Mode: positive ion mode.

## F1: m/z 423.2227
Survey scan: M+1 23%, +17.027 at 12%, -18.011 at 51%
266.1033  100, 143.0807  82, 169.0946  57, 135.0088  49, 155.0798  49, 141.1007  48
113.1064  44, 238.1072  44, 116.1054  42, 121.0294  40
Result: Small ions: 113.1064 C6H13N2+. Eluted at 12.3 min. Collision energy 31.

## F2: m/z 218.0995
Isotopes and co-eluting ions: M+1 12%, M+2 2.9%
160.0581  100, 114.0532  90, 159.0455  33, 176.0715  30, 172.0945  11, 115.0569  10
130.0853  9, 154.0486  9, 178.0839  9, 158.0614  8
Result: C9H16NO5+; most likely C9H15NO5 as [M+H]+. No structure assigned. Much of the strong signal is not assigned to this ion. Eluted at 12.3 min. Collision energy 15.

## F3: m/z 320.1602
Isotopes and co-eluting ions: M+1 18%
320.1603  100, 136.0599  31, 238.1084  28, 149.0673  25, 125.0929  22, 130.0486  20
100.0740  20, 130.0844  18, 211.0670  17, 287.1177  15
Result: Small ions: 130.0486 C5H8NO3+. Eluted at 12.5 min. Collision energy 23.

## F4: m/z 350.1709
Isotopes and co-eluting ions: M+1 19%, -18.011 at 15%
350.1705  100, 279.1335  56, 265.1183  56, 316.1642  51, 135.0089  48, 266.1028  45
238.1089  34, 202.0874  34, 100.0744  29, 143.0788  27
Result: Unknown. Eluted at 12.3 min. Collision energy 26.

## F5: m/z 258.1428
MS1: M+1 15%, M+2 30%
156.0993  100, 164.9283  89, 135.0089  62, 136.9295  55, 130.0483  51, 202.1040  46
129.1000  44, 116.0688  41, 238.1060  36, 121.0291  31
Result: Best ion formula, uncertain: C11H20N3O4+. This spectrum alone may not be enough to confirm it. Eluted at 12.4 min. Collision energy 18.

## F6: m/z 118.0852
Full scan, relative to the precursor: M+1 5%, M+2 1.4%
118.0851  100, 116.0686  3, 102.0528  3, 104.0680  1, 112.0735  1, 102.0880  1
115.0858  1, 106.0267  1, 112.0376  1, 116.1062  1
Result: The ion is C5H12NO2+. A better scan would help confirm this. Eluted at 12.3 min. Collision energy 7.

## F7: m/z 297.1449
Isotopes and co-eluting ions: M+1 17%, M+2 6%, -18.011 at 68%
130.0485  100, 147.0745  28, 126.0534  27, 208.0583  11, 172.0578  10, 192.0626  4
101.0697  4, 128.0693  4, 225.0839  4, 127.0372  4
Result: Small ions: 147.0745 C5H11N2O3+, 130.0485 C5H8NO3+. Eluted at 12.5 min. Collision energy 21.

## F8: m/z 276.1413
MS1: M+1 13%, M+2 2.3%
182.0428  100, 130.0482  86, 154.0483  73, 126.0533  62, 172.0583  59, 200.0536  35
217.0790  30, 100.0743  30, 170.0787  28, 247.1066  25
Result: Small ions: 130.0482 C5H8NO3+. Eluted at 12.5 min. Collision energy 20.

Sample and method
Source: Homo sapiens
Mass spectrometer: Agilent 6550 QTOF
Method: HILIC positive mode
Clinical group: unexplained infertility
Material: follicular fluid
This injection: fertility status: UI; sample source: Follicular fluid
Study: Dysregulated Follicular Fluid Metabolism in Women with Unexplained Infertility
